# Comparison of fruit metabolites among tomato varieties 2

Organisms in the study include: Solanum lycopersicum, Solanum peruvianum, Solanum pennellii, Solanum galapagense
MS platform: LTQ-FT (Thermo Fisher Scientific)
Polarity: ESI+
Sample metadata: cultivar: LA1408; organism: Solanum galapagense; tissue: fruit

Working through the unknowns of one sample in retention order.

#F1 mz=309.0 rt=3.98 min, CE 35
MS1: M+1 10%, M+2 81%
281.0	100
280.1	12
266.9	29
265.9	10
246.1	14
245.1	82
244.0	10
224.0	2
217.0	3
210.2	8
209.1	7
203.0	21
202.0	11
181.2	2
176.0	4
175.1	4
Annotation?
Likely siloxane background ion. This scan alone may not settle the call. (p = 0.93)

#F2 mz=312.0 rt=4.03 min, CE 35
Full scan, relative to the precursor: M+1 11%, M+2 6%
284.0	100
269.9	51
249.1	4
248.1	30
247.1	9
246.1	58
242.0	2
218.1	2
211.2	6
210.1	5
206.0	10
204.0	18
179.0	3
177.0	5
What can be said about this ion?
Likely inorganic or metal-containing ion. This scan alone may not settle the call. (p = 0.78)

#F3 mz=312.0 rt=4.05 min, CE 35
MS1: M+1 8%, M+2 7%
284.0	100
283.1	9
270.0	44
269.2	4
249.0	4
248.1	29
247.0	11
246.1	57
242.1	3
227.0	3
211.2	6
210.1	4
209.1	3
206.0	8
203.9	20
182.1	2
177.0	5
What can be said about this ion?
Likely inorganic or metal-containing ion. This scan alone may not settle the call. (p = 0.78)

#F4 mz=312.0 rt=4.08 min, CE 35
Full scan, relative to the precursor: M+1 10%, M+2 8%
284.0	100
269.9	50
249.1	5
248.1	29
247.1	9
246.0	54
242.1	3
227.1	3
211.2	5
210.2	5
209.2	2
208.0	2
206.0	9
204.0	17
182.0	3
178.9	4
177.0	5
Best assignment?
Likely inorganic or metal-containing ion. This scan alone may not settle the call. (p = 0.78)

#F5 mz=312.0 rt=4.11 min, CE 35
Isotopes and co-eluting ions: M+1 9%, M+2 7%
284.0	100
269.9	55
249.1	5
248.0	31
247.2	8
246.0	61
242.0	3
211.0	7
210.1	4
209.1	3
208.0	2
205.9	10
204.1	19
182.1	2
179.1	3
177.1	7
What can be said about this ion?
Likely inorganic or metal-containing ion. This scan alone may not settle the call. (p = 0.78)

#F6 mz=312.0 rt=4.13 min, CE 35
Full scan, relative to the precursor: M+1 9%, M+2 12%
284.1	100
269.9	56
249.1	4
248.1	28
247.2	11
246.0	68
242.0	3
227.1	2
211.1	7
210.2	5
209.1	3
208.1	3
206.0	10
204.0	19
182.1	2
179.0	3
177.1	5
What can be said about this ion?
Likely inorganic or metal-containing ion. This scan alone may not settle the call. (p = 0.78)

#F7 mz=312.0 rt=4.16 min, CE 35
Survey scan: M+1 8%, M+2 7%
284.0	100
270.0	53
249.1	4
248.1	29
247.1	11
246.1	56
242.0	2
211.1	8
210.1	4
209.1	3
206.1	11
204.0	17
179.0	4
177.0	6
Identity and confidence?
Likely inorganic or metal-containing ion. This scan alone may not settle the call. (p = 0.78)

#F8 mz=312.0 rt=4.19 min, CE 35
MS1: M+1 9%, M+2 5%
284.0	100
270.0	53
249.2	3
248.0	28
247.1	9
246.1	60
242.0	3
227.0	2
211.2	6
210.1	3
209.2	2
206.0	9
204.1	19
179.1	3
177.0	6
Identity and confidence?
Likely inorganic or metal-containing ion. This scan alone may not settle the call. (p = 0.78)

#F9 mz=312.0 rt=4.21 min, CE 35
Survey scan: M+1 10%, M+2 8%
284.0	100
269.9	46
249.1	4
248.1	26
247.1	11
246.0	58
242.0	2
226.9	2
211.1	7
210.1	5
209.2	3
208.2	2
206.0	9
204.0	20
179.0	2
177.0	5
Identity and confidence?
Likely inorganic or metal-containing ion. (p = 0.80)

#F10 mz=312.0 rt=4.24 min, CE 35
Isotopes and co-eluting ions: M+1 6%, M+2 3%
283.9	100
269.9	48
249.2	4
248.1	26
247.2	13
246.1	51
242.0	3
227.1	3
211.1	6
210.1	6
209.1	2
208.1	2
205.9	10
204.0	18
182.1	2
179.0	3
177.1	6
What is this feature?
Likely inorganic or metal-containing ion. This scan alone may not settle the call. (p = 0.78)

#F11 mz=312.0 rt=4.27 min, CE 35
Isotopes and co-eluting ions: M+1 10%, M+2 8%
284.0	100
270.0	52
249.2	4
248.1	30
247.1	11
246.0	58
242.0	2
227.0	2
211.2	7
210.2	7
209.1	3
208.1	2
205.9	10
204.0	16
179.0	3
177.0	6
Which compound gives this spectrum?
Likely inorganic or metal-containing ion. This scan alone may not settle the call. (p = 0.78)

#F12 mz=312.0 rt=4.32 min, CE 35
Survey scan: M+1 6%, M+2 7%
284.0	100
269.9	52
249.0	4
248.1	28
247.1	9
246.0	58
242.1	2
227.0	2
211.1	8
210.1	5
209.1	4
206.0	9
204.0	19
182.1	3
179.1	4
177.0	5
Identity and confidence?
Likely inorganic or metal-containing ion. This scan alone may not settle the call. (p = 0.78)

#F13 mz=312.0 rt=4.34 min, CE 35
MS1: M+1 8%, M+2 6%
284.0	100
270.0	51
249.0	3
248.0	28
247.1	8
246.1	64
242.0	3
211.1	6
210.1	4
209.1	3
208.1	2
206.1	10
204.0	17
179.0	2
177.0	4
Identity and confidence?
Likely inorganic or metal-containing ion. This scan alone may not settle the call. (p = 0.78)

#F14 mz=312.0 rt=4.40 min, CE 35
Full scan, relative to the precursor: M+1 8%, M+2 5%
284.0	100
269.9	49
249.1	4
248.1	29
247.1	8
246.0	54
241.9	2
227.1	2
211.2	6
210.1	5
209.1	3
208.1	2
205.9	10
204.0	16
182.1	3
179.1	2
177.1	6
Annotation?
Likely inorganic or metal-containing ion. (p = 0.80)

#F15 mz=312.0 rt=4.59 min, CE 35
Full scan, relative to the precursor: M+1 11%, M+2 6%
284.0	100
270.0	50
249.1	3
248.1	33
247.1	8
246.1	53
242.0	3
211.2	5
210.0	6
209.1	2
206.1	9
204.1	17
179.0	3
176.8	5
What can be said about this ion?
Likely inorganic or metal-containing ion. This scan alone may not settle the call. (p = 0.78)

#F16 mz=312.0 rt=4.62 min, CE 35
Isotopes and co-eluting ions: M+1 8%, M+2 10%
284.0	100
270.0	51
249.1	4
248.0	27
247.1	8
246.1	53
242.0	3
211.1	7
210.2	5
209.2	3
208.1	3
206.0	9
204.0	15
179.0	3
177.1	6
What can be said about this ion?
Likely inorganic or metal-containing ion. This scan alone may not settle the call. (p = 0.78)
